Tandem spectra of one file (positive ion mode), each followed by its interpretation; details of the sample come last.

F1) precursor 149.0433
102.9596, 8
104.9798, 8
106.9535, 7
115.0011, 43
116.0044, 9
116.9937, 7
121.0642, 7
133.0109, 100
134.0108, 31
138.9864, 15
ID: Best ion formula, uncertain: C5H9O5+. Another ion of the same compound would help confirm this. Much of the strong signal is not assigned to this ion. Retention time: 8.9 min.

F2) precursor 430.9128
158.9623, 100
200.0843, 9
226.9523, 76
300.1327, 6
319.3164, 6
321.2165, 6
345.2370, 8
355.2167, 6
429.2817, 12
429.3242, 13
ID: Likely inorganic or metal-containing ion. (p = 0.80). Retention time: 14.1 min.

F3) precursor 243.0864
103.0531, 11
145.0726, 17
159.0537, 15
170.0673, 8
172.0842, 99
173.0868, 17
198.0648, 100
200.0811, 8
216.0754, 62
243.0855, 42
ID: [M+H]+ of C12H10N4O2, probably lumichrome, Cc1cc2nc3[nH]c(=O)[nH]c(=O)c3nc2cc1C. Class: Pteridines and derivatives. (p = 0.89). Retention time: 9.1 min.
Candidates for C12H10N4O2 [M+H]+, with the chance of each: lumichrome, Cc1cc2nc3[nH]c(=O)[nH]c(=O)c3nc2cc1C, p=89%; not listed, p=11%
Peaks: 243.0855: C12H11N4O2+ precursor; 216.0754: C11H10N3O2+ (loss of HCN); 200.0811: C11H10N3O+ (loss of HNCO); 198.0648: C11H8N3O+ (loss of CH3NO); 159.0537: C9H7N2O+ (loss of C3H4N2O); 103.0531: C8H7+ (loss of C4H4N4O2)

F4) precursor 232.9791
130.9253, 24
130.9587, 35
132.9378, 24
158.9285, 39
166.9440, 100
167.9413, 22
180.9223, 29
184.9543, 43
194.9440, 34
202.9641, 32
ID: Likely inorganic or metal-containing ion. (p = 0.80). Retention time: 5.7 min.

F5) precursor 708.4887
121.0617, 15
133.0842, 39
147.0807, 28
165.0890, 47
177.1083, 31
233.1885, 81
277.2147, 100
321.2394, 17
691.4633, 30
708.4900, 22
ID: Ion C36H70NO12+, likely [M+NH4]+ of C36H66O12; structure open. (p = 0.83). Retention time: 11.1 min.
Candidates for C36H66O12 [M+NH4]+, with the chance of each: Octoxynol-11, CC(C)(C)CC(C)(C)c1ccc(OCCOCCOCCOCCOCCOCCOCCOCCOCCOCCOCCO)cc1, p=44%; CCCCCCCCc1ccc(OCCOCCOCCOCCOCCOCCOCCOCCOCCOCCOCCO)cc1, p=20%; not listed, p=36%
Peaks: 708.4900: C36H70NO12+ precursor; 691.4633: C36H67O12+ (loss of NH3); 321.2394: C20H33O3+; 277.2147: C18H29O2+; 233.1885: C16H25O+; 147.0807: C10H11O+; 133.0842: C6H13O3+

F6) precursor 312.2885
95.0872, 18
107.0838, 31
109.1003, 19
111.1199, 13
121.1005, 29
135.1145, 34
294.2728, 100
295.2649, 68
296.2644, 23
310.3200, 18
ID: Ion formula C19H38NO2+; adduct and structure open. Much of the strong signal is not assigned to this ion. Retention time: 11.9 min.

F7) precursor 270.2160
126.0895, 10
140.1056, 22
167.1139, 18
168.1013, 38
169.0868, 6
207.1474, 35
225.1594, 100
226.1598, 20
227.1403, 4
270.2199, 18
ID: Ion C14H28N3O2+, likely [M+H]+ of C14H27N3O2; structure open. (p = 0.87). Retention time: 12.9 min.
Peaks: 270.2199: C14H28N3O2+ precursor; 225.1594: C12H21N2O2+ (loss of C2H7N); 207.1474: C12H19N2O+ (loss of C2H9NO); 168.1013: C9H14NO2+ (loss of C5H14N2); 140.1056: C8H14NO+ (loss of C6H14N2O); 126.0895: C7H12NO+ (loss of C7H16N2O)

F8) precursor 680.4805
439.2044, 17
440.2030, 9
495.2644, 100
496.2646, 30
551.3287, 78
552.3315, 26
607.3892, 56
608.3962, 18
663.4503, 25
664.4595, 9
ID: Best ion formula, uncertain: C42H67NO4P+. (p = 0.86). Retention time: 13.5 min.
Peaks: 663.4503: C42H64O4P+ (loss of NH3); 607.3892: C38H56O4P+ (loss of C4H11N); 551.3287: C34H48O4P+ (loss of C8H19N); 496.2646: C29H39NO4P+ (loss of C13H28); 495.2644: C30H40O4P+ (loss of C12H27N); 440.2030: C25H31NO4P+; 439.2044: C26H32O4P+

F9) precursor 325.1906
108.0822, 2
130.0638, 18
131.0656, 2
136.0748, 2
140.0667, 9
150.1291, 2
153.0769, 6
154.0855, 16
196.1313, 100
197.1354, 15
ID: Best ion formula, uncertain: C20H25N2O2+. (p = 0.53). Retention time: 9.5 min.
Peaks: 196.1313: C11H18NO2+ (loss of C9H7N); 154.0855: C8H12NO2+ (loss of C12H13N); 130.0638: C9H8N+ (loss of C11H17NO2)

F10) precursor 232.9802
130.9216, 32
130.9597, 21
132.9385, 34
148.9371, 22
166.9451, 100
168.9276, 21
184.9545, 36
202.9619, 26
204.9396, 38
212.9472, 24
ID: Likely inorganic or metal-containing ion. (p = 0.80). Retention time: 4.7 min.

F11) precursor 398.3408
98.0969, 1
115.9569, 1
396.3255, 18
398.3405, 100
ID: Best ion formula, uncertain: C27H44NO+. Retention time: 9.1 min.

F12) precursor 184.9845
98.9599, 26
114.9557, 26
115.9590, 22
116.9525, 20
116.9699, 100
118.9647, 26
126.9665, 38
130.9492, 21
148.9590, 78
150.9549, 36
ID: Likely inorganic or metal-containing ion. (p = 0.80). Retention time: 14.4 min.

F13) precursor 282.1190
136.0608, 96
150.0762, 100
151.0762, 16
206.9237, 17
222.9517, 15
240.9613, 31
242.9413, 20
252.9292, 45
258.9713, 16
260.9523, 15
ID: Best ion formula, uncertain: C11H16N5O4+. Much of the strong signal is not assigned to this ion. Retention time: 7.8 min.

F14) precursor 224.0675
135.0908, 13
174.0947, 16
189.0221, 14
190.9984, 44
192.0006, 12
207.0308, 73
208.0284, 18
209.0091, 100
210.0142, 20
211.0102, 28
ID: Likely metal adduct ion. (p = 0.54). Retention time: 18.4 min.

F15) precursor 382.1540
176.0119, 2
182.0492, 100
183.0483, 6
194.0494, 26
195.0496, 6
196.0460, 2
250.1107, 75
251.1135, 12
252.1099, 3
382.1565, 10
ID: Ion C16H24N5O4S+, likely [M+H]+ of C16H23N5O4S; structure open. (p = 0.70). Retention time: 9.7 min.
Candidates for C16H23N5O4S [M+H]+, with the chance of each: CSc1nc(NCC=C(C)C)c2ncn(C3OC(CO)C(O)C3O)c2n1, p=24%; C=C(C)CCNc1nc(SC)nc2c1ncn2C1OC(CO)C(O)C1O, p=14%; CSc1nc(NC=CC(C)C)c2ncn(C3OC(CO)C(O)C3O)c2n1, p=3%; not listed, p=59%
Peaks: 382.1565: C16H24N5O4S+ precursor; 183.0483: C9H11O2S+ (loss of C7H13N5O2)

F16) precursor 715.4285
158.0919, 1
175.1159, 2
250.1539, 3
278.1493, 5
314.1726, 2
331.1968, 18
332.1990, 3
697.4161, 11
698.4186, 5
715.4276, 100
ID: Best ion formula, uncertain: C38H59N4O9+. (p = 0.86). Retention time: 8.9 min.
Candidates for C38H58N4O9 [M+H]+, with the chance of each: CC12CCC(OC(=O)CCCCCCC(=O)NC(CCCNC(=N)N)C(=O)O)CC1CCC1C2C(O)CC2(C)C(c3ccc(=O)oc3)CCC12O, p=24%; CC12CCC(OC(=O)CCCCCCC(=O)NC(CCCNC(=N)N)C(=O)O)CC1(O)CCC1C2CCC2(C)C(c3ccc(=O)oc3)CCC12O, p=23%; not listed, p=53%
Peaks: 715.4276: C38H59N4O9+ precursor; 697.4161: C38H57N4O8+ (loss of H2O); 331.1968: C14H27N4O5+; 278.1493: C14H20N3O3+; 250.1539: C13H20N3O2+; 158.0919: C6H12N3O2+

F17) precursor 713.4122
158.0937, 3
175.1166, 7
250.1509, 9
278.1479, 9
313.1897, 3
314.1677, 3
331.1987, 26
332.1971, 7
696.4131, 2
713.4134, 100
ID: Ion C38H57N4O9+, likely [M+H]+ of C38H56N4O9; structure open. (p = 0.75). Retention time: 9.0 min.
Candidates for C38H56N4O9 [M+H]+, with the chance of each: CC12CCC(OC(=O)CCCCCCC(=O)NC(CCCNC(=N)N)C(=O)O)CC1(O)CCC1C2CCC2(C)C(c3ccc(=O)oc3)CC3OC312, p=38%; not listed, p=62%
Peaks: 713.4134: C38H57N4O9+ precursor; 278.1479: C14H20N3O3+

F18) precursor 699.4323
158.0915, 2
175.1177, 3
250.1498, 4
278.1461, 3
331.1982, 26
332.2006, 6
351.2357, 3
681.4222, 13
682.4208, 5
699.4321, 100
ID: Ion C38H59N4O8+, likely [M+H]+ of C38H58N4O8; structure open. (p = 0.75). Retention time: 9.3 min.
Candidates for C38H58N4O8 [M+H]+, with the chance of each: CC12CCC(OC(=O)CCCCCCC(=O)NC(CCCNC(=N)N)C(=O)O)CC1CCC1C2CCC2(C)C(c3ccc(=O)oc3)CCC12O, p=48%; CC12CC(O)C3C(CCC4CC(OC(=O)CCCCCCC(=O)NC(CCCNC(=N)N)C(=O)O)CCC43C)C1CCC2c1ccc(=O)oc1 (in silico), p=3%; not listed, p=49%
Peaks: 699.4321: C38H59N4O8+ precursor; 681.4222: C38H57N4O7+ (loss of H2O); 175.1177: C6H15N4O2+; 158.0915: C6H12N3O2+

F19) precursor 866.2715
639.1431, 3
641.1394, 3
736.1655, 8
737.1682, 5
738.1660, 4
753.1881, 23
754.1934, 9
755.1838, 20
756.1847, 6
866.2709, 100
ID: Best ion formula, uncertain: C38H50BrN7NaO10+. (p = 0.62). Retention time: 9.9 min.

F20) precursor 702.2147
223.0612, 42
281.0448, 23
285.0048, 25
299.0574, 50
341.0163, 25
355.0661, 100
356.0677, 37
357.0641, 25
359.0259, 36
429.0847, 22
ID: Likely siloxane background ion. (p = 0.95). Retention time: 12.9 min.

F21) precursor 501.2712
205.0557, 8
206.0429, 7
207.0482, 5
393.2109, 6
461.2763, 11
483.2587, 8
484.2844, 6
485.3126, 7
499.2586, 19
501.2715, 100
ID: Best ion formula, uncertain: C27H33N8O2+. (p = 0.89). Retention time: 19.8 min.
Peaks: 501.2715: C27H33N8O2+ precursor; 483.2587: C27H31N8O+ (loss of H2O)

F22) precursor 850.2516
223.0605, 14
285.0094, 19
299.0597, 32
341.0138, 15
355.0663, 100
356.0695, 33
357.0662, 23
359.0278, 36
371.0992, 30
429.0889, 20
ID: Likely siloxane background ion. (p = 0.95). Retention time: 13.5 min.

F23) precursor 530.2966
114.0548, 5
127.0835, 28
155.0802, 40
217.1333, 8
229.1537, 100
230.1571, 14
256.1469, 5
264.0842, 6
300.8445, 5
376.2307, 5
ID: Best ion formula, uncertain: C27H40N5O6+. (p = 0.57). Retention time: 8.5 min.
Candidates for C27H39N5O6 [M+H]+, with the chance of each: CCC(C)C(NC(=O)C1CCCN1C(=O)C(Cc1ccccc1)NC(=O)C1CCCN1C(=O)CN)C(=O)O, p=8%; CC=C(NC(=O)C(C)N)C(=O)NC(Cc1ccccc1)C(=O)N1CCCC1C(=O)NC(CC(C)C)C(=O)O (in silico), p=8%; CC(C)CC(NC(=O)C1CCCN1C(=O)C(Cc1ccccc1)NC(=O)C1CCCN1C(=O)CN)C(=O)O, p=4%; not listed, p=80%
Peaks: 264.0842: C13H14NO5+; 256.1469: C15H18N3O+; 229.1537: C11H21N2O3+; 217.1333: C13H17N2O+; 114.0548: C5H8NO2+

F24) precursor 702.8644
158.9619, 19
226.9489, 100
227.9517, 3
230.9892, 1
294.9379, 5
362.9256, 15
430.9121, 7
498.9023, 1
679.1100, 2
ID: Likely salt cluster ion: C7H14O21P2Na9+. A better scan would help confirm this. (p = 0.80). Retention time: 14.2 min.

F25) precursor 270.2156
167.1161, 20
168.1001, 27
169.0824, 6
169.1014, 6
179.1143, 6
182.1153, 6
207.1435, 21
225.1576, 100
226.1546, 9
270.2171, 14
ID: Best ion formula, uncertain: C14H28N3O2+. A better scan would help confirm this. (p = 0.85). Retention time: 11.8 min.
Peaks: 270.2171: C14H28N3O2+ precursor; 226.1546: C11H20N3O2+ (loss of C3H8); 225.1576: C12H21N2O2+ (loss of C2H7N); 168.1001: C9H14NO2+ (loss of C5H14N2); 167.1161: C9H15N2O+ (loss of C5H13NO)

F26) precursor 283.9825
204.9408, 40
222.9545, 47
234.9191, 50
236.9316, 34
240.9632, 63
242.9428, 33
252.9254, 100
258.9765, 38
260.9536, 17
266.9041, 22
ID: Likely inorganic or metal-containing ion. (p = 0.80). Retention time: 7.9 min.

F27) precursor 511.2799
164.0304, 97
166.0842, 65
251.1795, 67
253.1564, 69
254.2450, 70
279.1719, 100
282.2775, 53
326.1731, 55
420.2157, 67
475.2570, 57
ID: Best ion formula, uncertain: C29H39N2O6+. (p = 0.61). Retention time: 11.6 min.
Peaks: 475.2570: C29H35N2O4+ (loss of 2 H2O); 420.2157: C26H30NO4+ (loss of C3H9NO2); 326.1731: C20H24NO3+ (loss of C9H15NO3); 254.2450: C16H32NO+; 251.1795: C19H23+

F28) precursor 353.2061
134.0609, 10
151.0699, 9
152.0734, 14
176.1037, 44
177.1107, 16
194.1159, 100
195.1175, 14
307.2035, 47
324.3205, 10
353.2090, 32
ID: Best ion formula, uncertain: C18H29N2O5+. A better scan would help confirm this. (p = 0.78). Retention time: 10.5 min.
Peaks: 353.2090: C18H29N2O5+ precursor; 307.2035: C17H27N2O3+ (loss of CH2O2); 194.1159: C11H16NO2+ (loss of C7H13NO3); 151.0699: C4H11N2O4+; 134.0609: C8H8NO+

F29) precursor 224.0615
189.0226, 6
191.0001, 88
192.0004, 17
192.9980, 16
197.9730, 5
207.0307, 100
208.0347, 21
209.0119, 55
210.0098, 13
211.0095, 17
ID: Likely metal adduct ion. (p = 0.54). Retention time: 9.4 min.

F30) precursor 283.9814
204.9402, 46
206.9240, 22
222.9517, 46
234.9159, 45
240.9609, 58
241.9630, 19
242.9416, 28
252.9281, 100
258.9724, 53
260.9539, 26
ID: Likely inorganic or metal-containing ion. (p = 0.80). Retention time: 18.0 min.

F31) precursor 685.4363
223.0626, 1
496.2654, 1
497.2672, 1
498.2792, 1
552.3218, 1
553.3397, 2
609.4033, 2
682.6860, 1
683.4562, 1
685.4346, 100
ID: [M+Na]+ of C42H63O4P, probably Tris(2,4-di-tert-butylphenyl)phosphate, CC(C)(C)c1ccc(OP(=O)(Oc2ccc(C(C)(C)C)cc2C(C)(C)C)Oc2ccc(C(C)(C)C)cc2C(C)(C)C)c(C(C)(C)C)c1. Class: Organic phosphoric acids and derivatives. Another ion of the same compound would help confirm this. (p = 0.75). Retention time: 13.5 min.

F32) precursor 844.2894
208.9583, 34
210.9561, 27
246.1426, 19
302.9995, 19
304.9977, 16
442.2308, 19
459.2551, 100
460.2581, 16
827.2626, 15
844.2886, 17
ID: [M+H]+ of C38H50BrN7O10; a weak lead is Philipimycin, CCC(C)C1NC(=O)C(CC(N)=O)NC(=O)C(CC(N)=O)NC(=O)C(C(C)C)NC(=O)C(NC(=O)C=CC=CC=CC=Cc2ccc(O)c(Br)c2)C(C)OC1=O or something close to it. (p = 0.50). Retention time: 9.9 min.
Candidates for C38H50BrN7O10 [M+H]+, with the chance of each: Philipimycin, CCC(C)C1NC(=O)C(CC(N)=O)NC(=O)C(CC(N)=O)NC(=O)C(C(C)C)NC(=O)C(NC(=O)C=CC=CC=CC=Cc2ccc(O)c(Br)c2)C(C)OC1=O, p=13%; Bromoalterochromide A', CC(C)CC1NC(=O)C(CC(N)=O)NC(=O)C(CC(N)=O)NC(=O)C(C(C)C)NC(=O)C(NC(=O)C=CC=CC=CC=Cc2ccc(O)c(Br)c2)C(C)OC1=O, p=11%; not listed, p=76%
Peaks: 844.2886: C38H51BrN7O10+ precursor; 827.2626: C38H48BrN6O10+ (loss of NH3); 246.1426: C10H20N3O4+

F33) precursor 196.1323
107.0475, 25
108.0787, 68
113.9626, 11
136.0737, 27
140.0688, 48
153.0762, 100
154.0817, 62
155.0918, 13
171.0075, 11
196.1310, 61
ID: Best ion formula, uncertain: C11H18NO2+. The call may need more than this one scan. Much of the strong signal is not assigned to this ion. Retention time: 9.5 min.

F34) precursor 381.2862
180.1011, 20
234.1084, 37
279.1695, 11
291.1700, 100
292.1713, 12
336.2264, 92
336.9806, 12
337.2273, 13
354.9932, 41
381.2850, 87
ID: Best ion formula, uncertain: C20H37N4O3+. A better scan would help confirm this. Retention time: 12.1 min.

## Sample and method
Source: Pseudoalteromonas sp. with Escherichia coli
Instrument: maXis
Run details: medium: M1 agar; treatment: co-culture with Escherichia coli; strain: CO348; extract: ethyl acetate
Dataset: Pseudoalteromonas sp. genome mining.
Accession: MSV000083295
